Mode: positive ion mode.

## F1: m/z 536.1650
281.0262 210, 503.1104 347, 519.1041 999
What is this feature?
Likely siloxane background ion. A better scan would help confirm this. Retention 133 s.

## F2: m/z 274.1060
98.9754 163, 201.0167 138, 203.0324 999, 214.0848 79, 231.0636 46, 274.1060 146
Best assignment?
Not annotated. Retention 86 s.

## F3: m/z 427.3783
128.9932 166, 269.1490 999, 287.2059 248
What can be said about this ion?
Ion formula C26H51O4+; adduct and structure open. A better scan would help confirm this. Much of the strong signal is not assigned to this ion. Retention 107 s.

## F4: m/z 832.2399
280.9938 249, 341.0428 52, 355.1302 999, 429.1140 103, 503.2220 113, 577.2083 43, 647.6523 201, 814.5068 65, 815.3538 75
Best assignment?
Likely siloxane background ion. A better scan would help confirm this. Retention 80 s.

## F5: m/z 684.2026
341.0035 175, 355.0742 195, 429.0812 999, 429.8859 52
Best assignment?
Likely siloxane background ion. A better scan would help confirm this. Retention 104 s.

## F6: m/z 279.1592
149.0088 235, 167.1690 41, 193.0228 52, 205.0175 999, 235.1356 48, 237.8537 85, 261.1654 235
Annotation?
Ion formula probably C16H23O4+. A better scan would help confirm this. Much of the strong signal is not assigned to this ion. Retention 105 s.

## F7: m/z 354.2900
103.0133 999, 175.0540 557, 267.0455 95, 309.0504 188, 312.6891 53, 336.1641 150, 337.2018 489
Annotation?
Likely siloxane background ion. A better scan would help confirm this. Retention 155 s.

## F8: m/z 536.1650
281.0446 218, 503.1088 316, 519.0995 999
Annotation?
Likely siloxane background ion. A better scan would help confirm this. Retention 68 s.

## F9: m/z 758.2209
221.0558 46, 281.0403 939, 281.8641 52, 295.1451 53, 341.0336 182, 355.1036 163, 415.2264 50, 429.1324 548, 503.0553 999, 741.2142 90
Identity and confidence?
Likely siloxane background ion. A better scan would help confirm this. Retention 117 s.

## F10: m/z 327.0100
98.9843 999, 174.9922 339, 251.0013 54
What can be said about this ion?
Ion formula probably C9H19Cl3O4P+. Retention 59 s.

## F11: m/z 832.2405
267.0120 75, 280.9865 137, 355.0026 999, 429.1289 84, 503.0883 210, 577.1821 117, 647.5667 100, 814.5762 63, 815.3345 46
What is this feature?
Likely siloxane background ion. A better scan would help confirm this. Retention 145 s.

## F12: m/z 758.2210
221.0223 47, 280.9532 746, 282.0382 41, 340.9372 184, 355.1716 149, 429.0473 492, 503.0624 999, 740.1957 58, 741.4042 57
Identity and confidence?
Likely siloxane background ion. A better scan would help confirm this. Retention 52 s.

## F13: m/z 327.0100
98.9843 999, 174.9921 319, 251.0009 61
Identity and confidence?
Ion formula probably C9H19Cl3O4P+. Retention 146 s.
Chance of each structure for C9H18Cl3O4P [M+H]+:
  Tris(2-chloropropyl) phosphate, CC(Cl)COP(=O)(OCC(C)Cl)OCC(C)Cl, p=0.39
  Tris(1-chloro-2-propyl)phosphate, CC(CCl)OP(=O)(OC(C)CCl)OC(C)CCl, p=0.17
  bis(1-chloropropan-2-yl) 2-chloropropyl phosphate, CC(Cl)COP(=O)(OC(C)CCl)OC(C)CCl, p=0.06
  1-chloropropan-2-yl bis(2-chloropropyl) phosphate, CC(Cl)COP(=O)(OCC(C)Cl)OC(C)CCl, p=0.04
  Tris(3-chloropropyl) phosphate, O=P(OCCCCl)(OCCCCl)OCCCCl, p=0.04
  other, p=0.30

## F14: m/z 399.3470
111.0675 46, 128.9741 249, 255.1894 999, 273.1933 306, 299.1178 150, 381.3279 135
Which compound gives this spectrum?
Ion formula probably C24H47O4+. A better scan would help confirm this. Much of the strong signal is not assigned to this ion. Retention 146 s.

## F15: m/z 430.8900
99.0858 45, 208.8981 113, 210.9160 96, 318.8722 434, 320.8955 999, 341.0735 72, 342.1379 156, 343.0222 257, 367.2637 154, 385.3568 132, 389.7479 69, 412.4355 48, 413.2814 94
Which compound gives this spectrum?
Likely inorganic or metal-containing ion. A better scan would help confirm this. Retention 126 s.

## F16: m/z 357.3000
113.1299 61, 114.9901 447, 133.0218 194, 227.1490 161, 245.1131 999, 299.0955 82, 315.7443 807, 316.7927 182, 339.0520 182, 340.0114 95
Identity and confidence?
Ion formula probably C21H41O4+. A better scan would help confirm this. Much of the strong signal is not assigned to this ion. Retention 114 s.

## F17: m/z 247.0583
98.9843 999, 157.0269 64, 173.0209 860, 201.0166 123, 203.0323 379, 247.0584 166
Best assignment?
Tentatively glycero-3-phospho-(1'-glycerol), O=P(O)(OCC(O)CO)OCC(O)CO (C6H15O8P, [M+H]+). Retention 159 s.
Fragment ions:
  247.0584: C6H16O8P+ (precursor)
  203.0323: C4H12O7P+ loss of C2H4O
  201.0166: C4H10O7P+ loss of C2H6O
  173.0209: C3H10O6P+ loss of C3H6O2
  157.0269: C3H10O5P+ loss of C3H6O3
  98.9843: H4O4P+
Chance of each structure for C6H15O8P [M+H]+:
  glycero-3-phospho-(1'-glycerol), O=P(O)(OCC(O)CO)OCC(O)CO, p=0.70
  O=P(O)(OCC(O)CO)OC(CO)CO, p=0.04
  other, p=0.26

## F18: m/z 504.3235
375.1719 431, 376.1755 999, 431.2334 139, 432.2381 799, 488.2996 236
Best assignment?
Ion formula probably C29H47NO4P+. Another ion of the same compound would help confirm this. Retention 170 s.

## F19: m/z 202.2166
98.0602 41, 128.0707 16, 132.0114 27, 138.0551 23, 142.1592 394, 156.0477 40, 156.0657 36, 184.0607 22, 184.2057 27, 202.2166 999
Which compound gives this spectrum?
Ion C12H28NO+, likely [M+H]+ of C12H27NO; structure open. A better scan would help confirm this. Retention 161 s.
Fragment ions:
  202.2166: C12H28NO+ (precursor)
  184.2057: C12H26N+ loss of H2O
  142.1592: C9H20N+ loss of C3H8O

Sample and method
Organism: Mus musculus
Mass spectrometer: LTQ Orbitrap Velos
Preparation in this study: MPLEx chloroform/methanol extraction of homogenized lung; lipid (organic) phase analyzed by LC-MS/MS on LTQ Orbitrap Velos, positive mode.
Run details: method: lipidomics LC-MS/MS positive mode, LTQ Orbitrap Velos; time: 7 days; material: lung
Project: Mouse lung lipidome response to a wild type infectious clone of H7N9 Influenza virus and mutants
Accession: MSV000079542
